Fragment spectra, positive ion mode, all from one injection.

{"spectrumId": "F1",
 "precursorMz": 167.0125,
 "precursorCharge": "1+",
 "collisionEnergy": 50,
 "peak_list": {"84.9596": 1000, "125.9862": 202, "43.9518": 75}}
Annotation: Likely inorganic or metal-containing ion. This scan alone may not settle the call. (p = 0.78). Retention 13.3 min.

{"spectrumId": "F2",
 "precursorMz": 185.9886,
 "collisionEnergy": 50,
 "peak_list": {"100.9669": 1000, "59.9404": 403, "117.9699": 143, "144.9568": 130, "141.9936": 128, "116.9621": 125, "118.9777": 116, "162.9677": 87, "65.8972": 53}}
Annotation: Likely inorganic or metal-containing ion. (p = 0.80) The spectrum may be mixed. Retention 13.4 min.

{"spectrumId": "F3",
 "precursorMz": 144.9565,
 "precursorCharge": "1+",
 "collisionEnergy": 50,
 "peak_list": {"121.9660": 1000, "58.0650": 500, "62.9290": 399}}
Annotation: Likely inorganic or metal-containing ion. (p = 0.80). Retention 13.4 min.

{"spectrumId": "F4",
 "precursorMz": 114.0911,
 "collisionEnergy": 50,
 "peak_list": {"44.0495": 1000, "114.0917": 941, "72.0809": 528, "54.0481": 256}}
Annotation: Ion C6H12NO+, likely [M+H]+ of C6H11NO; structure open. (p = 0.73) The spectrum may be mixed. Retention 13.3 min.
Annotated peaks: 114.0917: precursor | 72.0809: C4H10N+ (loss of C2H2O) | 44.0495: C2H6N+ (loss of C4H6O)
Chance of each structure for C6H11NO [M+H]+: 0.09 1-(2,3-dimethylaziridin-1-yl)ethanone, CC(=O)N1C(C)C1C | 0.05 N-acetylpyrrolidine, CC(=O)N1CCCC1 | 0.04 1-(2,2-dimethylaziridin-1-yl)ethanone, CC(=O)N1CC1(C)C | 0.82 none of these

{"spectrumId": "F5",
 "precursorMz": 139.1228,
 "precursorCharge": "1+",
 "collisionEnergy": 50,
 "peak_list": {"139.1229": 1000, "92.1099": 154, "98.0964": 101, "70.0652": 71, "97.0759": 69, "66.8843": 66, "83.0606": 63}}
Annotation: Tentative composition C8H15N2+. (p = 0.77). Retention 13.3 min.
Annotated peaks: 139.1229: precursor | 98.0964: C6H12N+ (loss of C2H3N) | 97.0759: C5H9N2+ (loss of C3H6) | 83.0606: C4H7N2+ (loss of C4H8) | 70.0652: C4H8N+ (loss of C4H7N)

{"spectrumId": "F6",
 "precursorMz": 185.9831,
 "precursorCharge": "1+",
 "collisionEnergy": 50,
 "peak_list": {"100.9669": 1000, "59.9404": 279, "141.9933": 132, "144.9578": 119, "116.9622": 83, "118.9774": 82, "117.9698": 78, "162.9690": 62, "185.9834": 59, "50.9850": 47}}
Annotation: Likely inorganic or metal-containing ion. (p = 0.80). Retention 13.3 min.

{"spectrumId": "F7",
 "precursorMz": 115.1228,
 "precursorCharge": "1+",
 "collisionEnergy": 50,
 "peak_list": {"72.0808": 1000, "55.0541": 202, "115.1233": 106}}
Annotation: Ion C6H15N2+, likely [M+H]+ of C6H14N2; structure open. (p = 0.74). Retention 13.3 min.
Annotated peaks: 115.1233: precursor | 72.0808: C4H10N+ (loss of C2H5N) | 55.0541: C4H7+ (loss of C2H8N2)
Chance of each structure for C6H14N2 [M+H]+: 0.05 2,4,5-trimethylimidazolidine, CC1NC(C)C(C)N1 | 0.04 2-methyl-1,3-diazepane, CC1NCCCCN1 | 0.04 N'-ethenylbutane-1,4-diamine, C=CNCCCCN | 0.03 2-(aziridin-1-yl)-2-methylpropan-1-amine, CC(C)(CN)N1CC1 | 0.84 none of these

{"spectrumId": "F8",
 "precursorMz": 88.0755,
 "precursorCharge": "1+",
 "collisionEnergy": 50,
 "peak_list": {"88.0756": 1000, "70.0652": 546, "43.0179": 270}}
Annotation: Ion C4H10NO+, likely [M+H]+ of C4H9NO; structure open. (p = 0.88). Retention 13.3 min.
Annotated peaks: 88.0756: precursor | 70.0652: C4H8N+ (loss of H2O) | 43.0179: C2H3O+ (loss of C2H7N)
Chance of each structure for C4H9NO [M+H]+: 0.24 Dimethylacetamide, CC(=O)N(C)C | 0.07 3-aminobutan-2-one, CC(=O)C(C)N | 0.04 pyrrolidin-3-ol, OC1CCNC1 | 0.03 2-(1-Aziridinyl)ethanol, OCCN1CC1 | 0.62 none of these

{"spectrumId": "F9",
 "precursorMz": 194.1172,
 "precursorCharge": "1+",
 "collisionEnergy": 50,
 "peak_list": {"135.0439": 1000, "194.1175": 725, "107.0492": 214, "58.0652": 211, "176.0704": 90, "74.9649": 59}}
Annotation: Mass differences fit C3H9N to 135.0439. Retention 13.4 min.

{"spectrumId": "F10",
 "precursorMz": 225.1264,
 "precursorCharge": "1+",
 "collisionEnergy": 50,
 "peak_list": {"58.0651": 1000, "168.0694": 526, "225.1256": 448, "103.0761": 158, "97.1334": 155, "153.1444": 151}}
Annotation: Tentative composition C8H21N2O3S+. (p = 0.86). Retention 13.3 min.
Annotated peaks: 225.1256: precursor | 168.0694: C5H14NO3S+ (loss of C3H7N) | 103.0761: C5H11O2+ (loss of C3H10N2OS) | 58.0651: C3H8N+ (loss of C5H13NO3S)

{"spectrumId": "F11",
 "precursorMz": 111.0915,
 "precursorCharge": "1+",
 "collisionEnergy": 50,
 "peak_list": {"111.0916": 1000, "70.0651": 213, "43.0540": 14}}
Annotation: Composition C6H11N2+; not identified further. This scan alone may not settle the call. (p = 0.97). Retention 13.3 min.
Annotated peaks: 111.0916: precursor | 70.0651: C4H8N+ (loss of C2H3N) | 43.0540: C3H7+ (loss of C3H4N2)

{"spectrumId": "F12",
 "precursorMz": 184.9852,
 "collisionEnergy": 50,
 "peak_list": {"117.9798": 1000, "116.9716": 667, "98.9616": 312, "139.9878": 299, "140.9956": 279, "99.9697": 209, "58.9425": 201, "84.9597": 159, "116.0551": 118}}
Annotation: Likely inorganic or metal-containing ion. (p = 0.80). Retention 13.3 min.

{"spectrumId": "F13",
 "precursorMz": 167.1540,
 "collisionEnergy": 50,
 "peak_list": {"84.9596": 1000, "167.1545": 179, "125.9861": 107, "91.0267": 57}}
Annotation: Likely inorganic or metal-containing ion. This scan alone may not settle the call. (p = 0.78) The spectrum may be mixed. Retention 13.3 min.

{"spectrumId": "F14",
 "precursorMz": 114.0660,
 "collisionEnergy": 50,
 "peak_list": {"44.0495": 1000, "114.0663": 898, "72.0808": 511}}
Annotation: Composition C4H8N3O+; not identified further. This scan alone may not settle the call. (p = 0.98) The spectrum may be mixed. Retention 13.3 min.
Annotated peaks: 114.0663: precursor | 44.0495: C2H6N+ (loss of C2H2N2O)
Chance of each structure for C4H7N3O [M+H]+: 0.23 Creatinine, CN1CC(=O)NC1=N | 0.77 none of these

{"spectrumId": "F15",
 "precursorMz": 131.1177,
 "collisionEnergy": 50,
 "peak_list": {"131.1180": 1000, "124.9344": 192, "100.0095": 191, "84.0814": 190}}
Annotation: Tentative composition C6H15N2O+. Retention 13.4 min.

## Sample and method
Acquired on: Thermo Orbitrap Exploris 240
Sample: run type: blank
Project: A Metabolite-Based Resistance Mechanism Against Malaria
